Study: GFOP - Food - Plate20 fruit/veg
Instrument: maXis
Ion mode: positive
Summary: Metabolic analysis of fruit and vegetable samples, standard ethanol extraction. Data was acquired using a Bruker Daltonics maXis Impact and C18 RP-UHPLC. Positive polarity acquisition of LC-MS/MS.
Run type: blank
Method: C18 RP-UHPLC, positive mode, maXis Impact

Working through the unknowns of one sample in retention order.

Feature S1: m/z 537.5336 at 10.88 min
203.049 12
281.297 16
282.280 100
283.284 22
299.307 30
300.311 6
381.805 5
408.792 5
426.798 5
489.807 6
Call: Tentatively N-[2-(hexadecanoylamino)ethyl]hexadecanamide, CCCCCCCCCCCCCCCC(=O)NCCNC(=O)CCCCCCCCCCCCCCC or a related isomer (C34H68N2O2, [M+H]+). Class: Fatty Acyls.
Peak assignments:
299.307 C18H39N2O+
282.280 C18H36NO+
281.297 C18H37N2+
Candidates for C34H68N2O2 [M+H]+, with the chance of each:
0.67 N-[2-(hexadecanoylamino)ethyl]hexadecanamide, CCCCCCCCCCCCCCCC(=O)NCCNC(=O)CCCCCCCCCCCCCCC
0.33 other

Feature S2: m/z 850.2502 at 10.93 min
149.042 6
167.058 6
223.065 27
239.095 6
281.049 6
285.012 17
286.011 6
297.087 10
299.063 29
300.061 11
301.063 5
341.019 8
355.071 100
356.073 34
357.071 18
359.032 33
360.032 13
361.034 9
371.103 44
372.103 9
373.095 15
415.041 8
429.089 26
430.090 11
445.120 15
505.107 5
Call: Reads as siloxane background ion.

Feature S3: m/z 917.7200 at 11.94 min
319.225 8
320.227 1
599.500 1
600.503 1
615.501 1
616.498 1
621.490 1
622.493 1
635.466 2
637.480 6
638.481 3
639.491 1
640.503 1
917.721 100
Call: Best ion formula, uncertain: C57H98NaO7+.
Peak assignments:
917.721 C57H98NaO7+ (precursor)
639.491 C39H68NaO5+
621.490 C41H65O4+
615.501 C39H67O5+

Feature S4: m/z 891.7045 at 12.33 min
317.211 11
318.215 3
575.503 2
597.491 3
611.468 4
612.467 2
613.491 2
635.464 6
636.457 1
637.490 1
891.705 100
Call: Best ion formula, uncertain: C55H96NaO7+.
Peak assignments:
891.705 C55H96NaO7+ (precursor)
635.464 C39H64NaO5+
613.491 C41H66NaO2+
597.491 C39H65O4+

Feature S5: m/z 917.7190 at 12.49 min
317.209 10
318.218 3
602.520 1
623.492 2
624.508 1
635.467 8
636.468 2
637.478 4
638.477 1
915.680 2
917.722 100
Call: Best ion formula, uncertain: C57H98NaO7+.
Peak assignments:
917.722 C57H98NaO7+ (precursor)
623.492 C37H67O7+

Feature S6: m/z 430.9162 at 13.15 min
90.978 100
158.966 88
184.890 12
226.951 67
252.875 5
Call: Probably not a sample metabolite as such: salt cluster ion, C6H6O12Na7+.
